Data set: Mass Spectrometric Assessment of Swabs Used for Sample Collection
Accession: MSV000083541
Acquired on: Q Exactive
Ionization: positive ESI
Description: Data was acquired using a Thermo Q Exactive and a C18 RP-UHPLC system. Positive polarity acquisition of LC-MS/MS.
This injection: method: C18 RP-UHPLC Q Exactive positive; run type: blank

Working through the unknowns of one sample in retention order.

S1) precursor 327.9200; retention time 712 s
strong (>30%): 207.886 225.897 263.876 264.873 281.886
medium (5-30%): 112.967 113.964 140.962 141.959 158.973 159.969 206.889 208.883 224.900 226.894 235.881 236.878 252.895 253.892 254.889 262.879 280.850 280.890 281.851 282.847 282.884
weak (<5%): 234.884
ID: Likely inorganic or metal-containing ion. Estimated probability 0.80.

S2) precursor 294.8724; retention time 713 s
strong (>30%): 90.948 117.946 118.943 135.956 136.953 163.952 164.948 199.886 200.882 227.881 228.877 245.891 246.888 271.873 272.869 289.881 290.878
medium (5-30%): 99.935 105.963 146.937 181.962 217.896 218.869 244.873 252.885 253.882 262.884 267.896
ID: Likely inorganic or metal-containing ion. Estimated probability 0.65.

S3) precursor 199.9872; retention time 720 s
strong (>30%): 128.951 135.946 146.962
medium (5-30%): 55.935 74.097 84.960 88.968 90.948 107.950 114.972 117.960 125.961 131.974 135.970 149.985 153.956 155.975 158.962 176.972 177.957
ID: Likely inorganic or metal-containing ion. Estimated probability 0.80.

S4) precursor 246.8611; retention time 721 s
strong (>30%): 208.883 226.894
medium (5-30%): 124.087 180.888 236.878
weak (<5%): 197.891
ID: Likely inorganic or metal-containing ion. Estimated probability 0.80.

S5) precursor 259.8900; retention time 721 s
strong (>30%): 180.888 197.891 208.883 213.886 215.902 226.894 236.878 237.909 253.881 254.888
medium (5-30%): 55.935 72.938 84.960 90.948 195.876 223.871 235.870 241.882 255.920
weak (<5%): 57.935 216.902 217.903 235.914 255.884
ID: Likely inorganic or metal-containing ion. Estimated probability 0.80.

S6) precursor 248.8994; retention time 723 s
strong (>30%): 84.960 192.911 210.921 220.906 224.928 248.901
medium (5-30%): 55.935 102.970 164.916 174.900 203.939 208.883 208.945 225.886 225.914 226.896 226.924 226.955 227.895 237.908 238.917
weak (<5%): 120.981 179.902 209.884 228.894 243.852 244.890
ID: Likely inorganic or metal-containing ion. Estimated probability 0.80.

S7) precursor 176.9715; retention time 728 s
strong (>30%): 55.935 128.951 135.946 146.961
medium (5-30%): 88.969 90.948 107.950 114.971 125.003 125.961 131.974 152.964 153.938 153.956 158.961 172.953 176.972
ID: Likely inorganic or metal-containing ion. Estimated probability 0.80.
